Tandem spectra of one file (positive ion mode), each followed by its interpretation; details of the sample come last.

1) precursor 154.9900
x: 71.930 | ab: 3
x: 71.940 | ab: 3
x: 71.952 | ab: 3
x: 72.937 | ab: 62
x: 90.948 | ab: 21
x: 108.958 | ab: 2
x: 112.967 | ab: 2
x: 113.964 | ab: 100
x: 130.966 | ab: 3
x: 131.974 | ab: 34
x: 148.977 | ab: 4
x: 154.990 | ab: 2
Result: Reads as inorganic or metal-containing ion. Observed at 254 s.

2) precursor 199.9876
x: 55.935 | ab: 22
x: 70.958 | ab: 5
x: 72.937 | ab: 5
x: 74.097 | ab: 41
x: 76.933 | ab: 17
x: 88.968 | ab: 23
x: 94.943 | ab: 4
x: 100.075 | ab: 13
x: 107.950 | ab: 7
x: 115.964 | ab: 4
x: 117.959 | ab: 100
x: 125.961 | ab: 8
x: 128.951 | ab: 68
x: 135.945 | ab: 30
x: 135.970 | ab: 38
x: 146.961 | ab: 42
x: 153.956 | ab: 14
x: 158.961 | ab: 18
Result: Reads as inorganic or metal-containing ion. Observed at 256 s.

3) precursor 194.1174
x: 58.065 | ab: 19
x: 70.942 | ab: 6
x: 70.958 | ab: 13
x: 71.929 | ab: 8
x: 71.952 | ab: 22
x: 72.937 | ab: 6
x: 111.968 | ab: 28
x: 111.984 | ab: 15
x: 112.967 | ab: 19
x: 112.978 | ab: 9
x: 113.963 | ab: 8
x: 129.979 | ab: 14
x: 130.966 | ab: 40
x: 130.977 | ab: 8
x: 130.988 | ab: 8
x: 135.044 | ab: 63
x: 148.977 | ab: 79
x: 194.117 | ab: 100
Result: Ion formula C11H16NO2+; adduct and structure open. Some main peaks are unassigned, so the spectrum may be mixed. Observed at 256 s.

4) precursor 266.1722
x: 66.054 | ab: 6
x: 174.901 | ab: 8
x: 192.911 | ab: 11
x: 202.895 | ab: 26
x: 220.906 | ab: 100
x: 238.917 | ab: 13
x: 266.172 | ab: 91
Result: Reads as inorganic or metal-containing ion. Observed at 258 s.

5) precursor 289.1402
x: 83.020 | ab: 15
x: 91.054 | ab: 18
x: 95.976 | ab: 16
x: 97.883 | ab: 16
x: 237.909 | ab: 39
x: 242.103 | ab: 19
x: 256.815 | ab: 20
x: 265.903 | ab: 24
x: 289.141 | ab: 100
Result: Ion formula probably C15H22NaO4+. This scan alone may not settle the call. Observed at 258 s.

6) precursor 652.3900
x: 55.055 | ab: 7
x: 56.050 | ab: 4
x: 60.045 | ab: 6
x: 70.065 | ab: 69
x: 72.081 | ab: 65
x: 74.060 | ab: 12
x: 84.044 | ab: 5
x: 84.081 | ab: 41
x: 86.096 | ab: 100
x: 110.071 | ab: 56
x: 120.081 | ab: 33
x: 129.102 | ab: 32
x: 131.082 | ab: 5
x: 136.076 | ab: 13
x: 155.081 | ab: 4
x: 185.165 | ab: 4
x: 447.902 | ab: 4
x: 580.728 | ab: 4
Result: By mass alone: 136.076 C8H10NO+, 129.102 C6H13N2O+, 120.081 C8H10N+, 110.071 C5H8N3+, 86.096 C5H12N+, 84.081 C5H10N+, 84.044 C4H6NO+, 74.060 C3H8NO+, 72.081 C4H10N+, 70.065 C4H8N+, 55.055 C4H7+. Commonly read as 120.081 (phenylalanine immonium), 110.071 (histidine immonium), 86.096 (leucine or isoleucine immonium), though other structures fit. Observed at 262 s.

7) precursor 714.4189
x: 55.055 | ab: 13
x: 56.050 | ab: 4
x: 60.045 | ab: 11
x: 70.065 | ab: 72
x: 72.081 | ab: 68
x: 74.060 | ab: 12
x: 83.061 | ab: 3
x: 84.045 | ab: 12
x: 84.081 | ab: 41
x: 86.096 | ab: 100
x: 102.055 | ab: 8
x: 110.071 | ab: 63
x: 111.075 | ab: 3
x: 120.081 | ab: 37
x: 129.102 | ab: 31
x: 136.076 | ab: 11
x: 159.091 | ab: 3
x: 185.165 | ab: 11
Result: By mass alone: 136.076 C8H10NO+, 129.102 C6H13N2O+, 120.081 C8H10N+, 110.071 C5H8N3+, 102.055 C4H8NO2+, 86.096 C5H12N+, 84.081 C5H10N+, 84.045 C4H6NO+, 74.060 C3H8NO+, 72.081 C4H10N+, 70.065 C4H8N+, 60.045 C2H6NO+. Commonly read as 120.081 (phenylalanine immonium), 110.071 (histidine immonium), 86.096 (leucine or isoleucine immonium), though other structures fit. Observed at 262 s.

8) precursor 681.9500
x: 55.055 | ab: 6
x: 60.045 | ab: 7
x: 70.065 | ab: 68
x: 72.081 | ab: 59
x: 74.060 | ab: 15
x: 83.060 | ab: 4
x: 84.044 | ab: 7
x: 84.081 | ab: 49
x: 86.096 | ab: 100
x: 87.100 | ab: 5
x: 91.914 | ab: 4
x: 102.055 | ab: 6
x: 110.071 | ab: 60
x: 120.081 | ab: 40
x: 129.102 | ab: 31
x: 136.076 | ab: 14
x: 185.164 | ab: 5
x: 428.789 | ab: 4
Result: By mass alone: 136.076 C8H10NO+, 129.102 C6H13N2O+, 120.081 C8H10N+, 110.071 C5H8N3+, 102.055 C4H8NO2+, 86.096 C5H12N+, 84.081 C5H10N+, 84.044 C4H6NO+, 74.060 C3H8NO+, 72.081 C4H10N+, 70.065 C4H8N+, 60.045 C2H6NO+. Commonly read as 120.081 (phenylalanine immonium), 110.071 (histidine immonium), 86.096 (leucine or isoleucine immonium), though other structures fit. Observed at 263 s.

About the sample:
Organism or sample type: Mus musculus
Acquired on: Q Exactive
This injection: method: C18 reverse phase, positive ESI, Q Exactive; sex: female; extract: methanol-water (1:1); material: uterus
Study: ABX 3D Mouse Plates 17-21
